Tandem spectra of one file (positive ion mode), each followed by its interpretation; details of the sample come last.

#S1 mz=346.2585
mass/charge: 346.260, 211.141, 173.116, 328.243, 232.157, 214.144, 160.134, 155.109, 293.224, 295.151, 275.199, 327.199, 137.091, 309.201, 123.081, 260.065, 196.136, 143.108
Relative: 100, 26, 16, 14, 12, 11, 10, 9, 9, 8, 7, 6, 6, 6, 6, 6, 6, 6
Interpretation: Ion formula probably C18H36NO5+. The call may need more than this one scan. tR 3.6 min.

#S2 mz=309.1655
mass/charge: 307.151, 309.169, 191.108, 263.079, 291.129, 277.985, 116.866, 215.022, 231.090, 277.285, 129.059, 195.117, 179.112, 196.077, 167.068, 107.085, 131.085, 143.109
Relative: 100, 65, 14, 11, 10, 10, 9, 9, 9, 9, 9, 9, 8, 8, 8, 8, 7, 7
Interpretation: Small ions: 131.085 C10H11+, 107.085 C8H11+. tR 3.1 min.

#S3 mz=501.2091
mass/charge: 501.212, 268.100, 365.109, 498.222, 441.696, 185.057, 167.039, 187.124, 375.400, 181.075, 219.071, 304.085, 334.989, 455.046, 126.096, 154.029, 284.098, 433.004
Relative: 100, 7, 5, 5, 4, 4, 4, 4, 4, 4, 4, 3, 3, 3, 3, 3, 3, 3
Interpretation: Ion formula C25H34NaO9+; adduct and structure open. This ion alone may not settle the call. tR 3.2 min.

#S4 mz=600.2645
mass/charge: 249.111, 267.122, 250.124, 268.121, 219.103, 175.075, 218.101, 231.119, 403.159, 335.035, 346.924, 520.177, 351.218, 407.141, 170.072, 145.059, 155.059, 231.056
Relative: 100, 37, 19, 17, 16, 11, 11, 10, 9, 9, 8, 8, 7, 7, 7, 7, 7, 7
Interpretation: Tentatively Lyoniresinol 9'-glucoside, COc1cc(C2c3c(cc(OC)c(O)c3OC)CC(CO)C2COC2OC(CO)C(O)C(O)C2O)cc(OC)c1O or a related isomer (C28H38O13, [M+NH4]+). tR 2.7 min.
Chance of each structure for C28H38O13 [M+NH4]+: Lyoniresinol 9'-glucoside, COc1cc(C2c3c(cc(OC)c(O)c3OC)CC(CO)C2COC2OC(CO)C(O)C(O)C2O)cc(OC)c1O: 0.58 | COc1cc(C2c3c(cc(OC)c(OC)c3O)CC(COC3OC(CO)C(O)C(O)C3O)C2CO)cc(O)c1OC: 0.12 | Lyoniresinol 9-glucoside, COc1cc(C2c3c(cc(OC)c(O)c3OC)CC(COC3OC(CO)C(O)C(O)C3O)C2CO)cc(OC)c1O: 0.06 | COc1cc(C2c3c(cc(OC)c(OC)c3O)CC(CO)C2COC2OC(CO)C(O)C(O)C2O)cc(OC)c1O: 0.04 | COc1cc(C2c3c(cc(OC)c(OC4OC(CO)C(O)C(O)C4O)c3OC)CC(CO)C2CO)cc(OC)c1O: 0.04 | something else: 0.16
Annotated peaks: 520.177 = C25H30NO11+ | 403.159 = C18H27O10+ | 351.218 = C20H31O5+ | 267.122 = C14H19O5+ | 249.111 = C14H17O4+ | 219.103 = C16H13N+• | 218.101 = C9H16NO5+ | 175.075 = C11H11O2+

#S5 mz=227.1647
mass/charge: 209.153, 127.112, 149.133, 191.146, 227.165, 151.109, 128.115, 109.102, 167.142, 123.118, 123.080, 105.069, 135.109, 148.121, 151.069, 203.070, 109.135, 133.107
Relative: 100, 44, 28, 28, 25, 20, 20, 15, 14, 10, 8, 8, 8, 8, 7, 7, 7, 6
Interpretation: Likely formula C13H22O3 ([M+H]+, ion C13H23O3+). tR 3.0 min.
Annotated peaks: 227.165 = precursor | 209.153 = C13H21O2+ | 167.142 = C11H19O+ | 149.133 = C11H17+ | 127.112 = C8H15O+ | 123.080 = C8H11O+ | 109.102 = C8H13+ | 105.069 = C8H9+

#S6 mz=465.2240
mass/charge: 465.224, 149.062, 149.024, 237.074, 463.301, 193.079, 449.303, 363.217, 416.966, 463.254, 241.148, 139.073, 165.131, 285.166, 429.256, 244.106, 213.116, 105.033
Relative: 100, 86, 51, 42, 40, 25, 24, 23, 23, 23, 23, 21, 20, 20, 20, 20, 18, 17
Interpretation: Ion formula probably C26H34NaO6+. This ion alone may not settle the call. Much of the strong signal is not assigned to this ion. tR 4.5 min.

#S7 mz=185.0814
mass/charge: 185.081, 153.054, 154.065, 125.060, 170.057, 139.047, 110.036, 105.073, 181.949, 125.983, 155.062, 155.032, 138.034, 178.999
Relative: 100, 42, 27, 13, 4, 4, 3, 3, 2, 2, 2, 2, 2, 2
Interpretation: [M+H]+ of C9H12O4; best candidate, uncertain: 3,4,5-Trimethoxyphenol, COc1cc(O)cc(OC)c1OC. This scan alone may not settle the call. tR 2.2 min.
Chance of each structure for C9H12O4 [M+H]+: 3,4,5-Trimethoxyphenol, COc1cc(O)cc(OC)c1OC: 0.53 | 2,4,5-trimethoxyphenol, COc1cc(OC)c(OC)cc1O: 0.05 | 2,3,5-trimethoxyphenol, COc1cc(O)c(OC)c(OC)c1: 0.04 | 2,4,6-Trimethoxyphenol, COc1cc(OC)c(O)c(OC)c1: 0.03 | something else: 0.35
Annotated peaks: 185.081 = precursor | 170.057 = C8H10O4+• | 153.054 = C8H9O3+ | 125.060 = C7H9O2+

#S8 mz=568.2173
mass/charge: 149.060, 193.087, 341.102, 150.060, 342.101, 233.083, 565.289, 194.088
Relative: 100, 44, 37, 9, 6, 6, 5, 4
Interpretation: Ion formula probably C30H34NO10+. This ion alone may not settle the call. tR 6.0 min.

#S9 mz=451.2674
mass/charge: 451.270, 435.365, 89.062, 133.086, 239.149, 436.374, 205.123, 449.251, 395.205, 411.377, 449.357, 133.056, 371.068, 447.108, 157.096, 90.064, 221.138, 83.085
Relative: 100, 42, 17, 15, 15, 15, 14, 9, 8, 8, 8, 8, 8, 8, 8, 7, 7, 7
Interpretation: Precursor loses C4H8 to 395.205. Small ions: 133.086 C6H13O3+, 83.085 C6H11+. tR 6.9 min.

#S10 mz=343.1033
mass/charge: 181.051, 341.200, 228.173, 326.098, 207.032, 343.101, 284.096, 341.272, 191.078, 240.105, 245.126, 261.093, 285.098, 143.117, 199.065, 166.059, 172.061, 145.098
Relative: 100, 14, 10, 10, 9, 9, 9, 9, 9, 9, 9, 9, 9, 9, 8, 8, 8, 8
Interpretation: Ion formula probably C15H19O9+. This scan alone may not settle the call. tR 2.9 min.

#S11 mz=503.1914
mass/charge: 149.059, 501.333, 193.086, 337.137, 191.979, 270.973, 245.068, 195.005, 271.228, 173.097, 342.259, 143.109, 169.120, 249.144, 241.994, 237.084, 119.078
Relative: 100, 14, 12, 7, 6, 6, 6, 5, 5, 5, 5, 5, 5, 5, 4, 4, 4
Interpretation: Ion formula probably C26H31O10+. tR 5.5 min.
Annotated peaks: 193.086 = C11H13O3+ | 173.097 = C12H13O+ | 149.059 = C9H9O2+

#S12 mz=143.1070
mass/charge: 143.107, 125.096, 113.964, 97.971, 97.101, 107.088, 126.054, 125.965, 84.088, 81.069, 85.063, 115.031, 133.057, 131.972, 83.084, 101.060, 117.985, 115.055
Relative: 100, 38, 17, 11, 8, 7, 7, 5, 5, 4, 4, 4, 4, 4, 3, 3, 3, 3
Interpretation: Ion formula C8H15O2+; adduct and structure open. tR 1.5 min.

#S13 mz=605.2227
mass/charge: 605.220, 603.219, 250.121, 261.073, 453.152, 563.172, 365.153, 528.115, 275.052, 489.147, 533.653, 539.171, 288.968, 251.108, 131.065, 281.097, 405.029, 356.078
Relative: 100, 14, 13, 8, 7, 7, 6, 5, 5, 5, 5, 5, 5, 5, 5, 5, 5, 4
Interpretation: Ion formula C28H38NaO13+; adduct and structure open. This ion alone may not settle the call. tR 2.8 min.

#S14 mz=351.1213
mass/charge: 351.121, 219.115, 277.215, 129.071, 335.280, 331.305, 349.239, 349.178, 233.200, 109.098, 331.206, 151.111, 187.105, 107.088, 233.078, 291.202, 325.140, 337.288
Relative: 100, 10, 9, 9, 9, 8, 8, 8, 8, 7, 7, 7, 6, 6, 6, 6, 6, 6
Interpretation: Ion formula probably C19H20NaO5+. This ion alone may not settle the call. tR 5.7 min.

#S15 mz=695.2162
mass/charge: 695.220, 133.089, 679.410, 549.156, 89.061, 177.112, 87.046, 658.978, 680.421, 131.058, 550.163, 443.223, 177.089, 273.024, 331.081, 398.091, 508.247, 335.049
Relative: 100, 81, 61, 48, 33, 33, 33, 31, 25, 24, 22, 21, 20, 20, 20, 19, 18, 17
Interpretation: Precursor loses C6H10O4 to 549.156. tR 3.1 min.

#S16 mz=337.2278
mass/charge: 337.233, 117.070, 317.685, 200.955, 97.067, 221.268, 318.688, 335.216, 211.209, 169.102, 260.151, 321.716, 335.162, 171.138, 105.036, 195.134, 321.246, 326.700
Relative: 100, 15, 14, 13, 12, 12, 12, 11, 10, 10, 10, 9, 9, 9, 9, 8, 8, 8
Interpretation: Ion formula probably C22H29N2O+. tR 5.6 min.

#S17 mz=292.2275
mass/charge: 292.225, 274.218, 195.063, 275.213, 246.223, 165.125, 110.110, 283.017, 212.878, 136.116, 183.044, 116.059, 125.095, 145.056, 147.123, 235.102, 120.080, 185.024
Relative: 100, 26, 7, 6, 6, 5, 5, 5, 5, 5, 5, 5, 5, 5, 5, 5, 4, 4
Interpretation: Ion formula probably C18H30NO2+. tR 3.8 min.

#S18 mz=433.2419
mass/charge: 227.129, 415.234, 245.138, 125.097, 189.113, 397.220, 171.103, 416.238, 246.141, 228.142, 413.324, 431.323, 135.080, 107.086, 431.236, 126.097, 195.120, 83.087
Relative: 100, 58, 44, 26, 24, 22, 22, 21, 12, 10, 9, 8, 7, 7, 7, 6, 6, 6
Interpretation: Ion formula probably C21H37O9+. This scan alone may not settle the call. tR 4.3 min.
Annotated peaks: 415.234 = C21H35O8+ | 397.220 = C21H33O7+ | 245.138 = C12H21O5+ | 189.113 = C9H17O4+ | 135.080 = C9H11O+ | 107.086 = C8H11+

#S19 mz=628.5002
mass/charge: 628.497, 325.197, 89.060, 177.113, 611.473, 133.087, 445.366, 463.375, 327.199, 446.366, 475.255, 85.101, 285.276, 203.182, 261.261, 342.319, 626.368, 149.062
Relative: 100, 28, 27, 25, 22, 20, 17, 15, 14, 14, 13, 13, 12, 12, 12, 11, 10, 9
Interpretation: Precursor loses NH3 to 611.473. Small ions: 89.060 C4H9O2+, 85.101 C6H13+. tR 6.8 min.

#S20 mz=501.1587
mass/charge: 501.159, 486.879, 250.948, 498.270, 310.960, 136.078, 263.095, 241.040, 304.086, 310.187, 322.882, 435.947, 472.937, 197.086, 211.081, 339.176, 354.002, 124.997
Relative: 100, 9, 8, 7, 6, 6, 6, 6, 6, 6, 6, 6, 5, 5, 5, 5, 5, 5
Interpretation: Ion formula C20H30NaO13+; adduct and structure open. This ion alone may not settle the call. tR 2.3 min.

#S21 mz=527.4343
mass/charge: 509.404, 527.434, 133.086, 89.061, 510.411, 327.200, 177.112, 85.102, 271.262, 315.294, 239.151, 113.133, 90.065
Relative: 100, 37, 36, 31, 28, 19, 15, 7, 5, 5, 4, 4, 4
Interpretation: Small ions: 133.086 C6H13O3+, 85.102 C6H13+. tR 6.6 min.

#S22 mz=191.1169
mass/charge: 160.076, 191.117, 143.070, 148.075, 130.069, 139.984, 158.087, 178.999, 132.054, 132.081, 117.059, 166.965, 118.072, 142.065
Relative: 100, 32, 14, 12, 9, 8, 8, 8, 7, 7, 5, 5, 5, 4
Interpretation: Ion formula C11H15N2O+; adduct and structure open. This scan alone may not settle the call. tR 0.8 min.

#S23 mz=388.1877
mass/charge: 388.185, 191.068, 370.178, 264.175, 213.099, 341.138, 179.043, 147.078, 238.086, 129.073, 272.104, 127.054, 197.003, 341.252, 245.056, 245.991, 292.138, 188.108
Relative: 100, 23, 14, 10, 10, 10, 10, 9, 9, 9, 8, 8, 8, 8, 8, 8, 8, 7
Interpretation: Precursor loses H2O to 370.178. Small ions: 127.054 C10H7+. tR 3.2 min.

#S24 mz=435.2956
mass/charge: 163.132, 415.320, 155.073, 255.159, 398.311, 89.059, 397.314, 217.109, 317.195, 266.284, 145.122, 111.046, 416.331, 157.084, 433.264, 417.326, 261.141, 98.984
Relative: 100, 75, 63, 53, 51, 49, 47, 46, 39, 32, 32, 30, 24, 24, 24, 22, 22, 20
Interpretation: Likely Bis[2-(2-butoxyethoxy)ethyl] hexandioate, CCCCOCCOCCOC(=O)CCCCC(=O)OCCOCCOCCCC or a close isomer (C22H42O8, [M+H]+). Much of the strong signal is not assigned to this ion. tR 6.0 min.

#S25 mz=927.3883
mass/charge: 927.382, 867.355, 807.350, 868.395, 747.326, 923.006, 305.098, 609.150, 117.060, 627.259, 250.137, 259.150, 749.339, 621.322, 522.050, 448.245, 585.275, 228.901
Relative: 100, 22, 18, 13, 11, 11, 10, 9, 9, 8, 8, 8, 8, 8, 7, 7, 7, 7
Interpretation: Precursor loses C6H12O6 to 747.326. tR 5.3 min.

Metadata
Source: Homo sapiens
Acquired on: maXis impact HD
Extract: 90% ethanol-water
Method: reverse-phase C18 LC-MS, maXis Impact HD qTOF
Material: stool (fecal swab)
Title: American Gut Phase 1 - Metabolomics
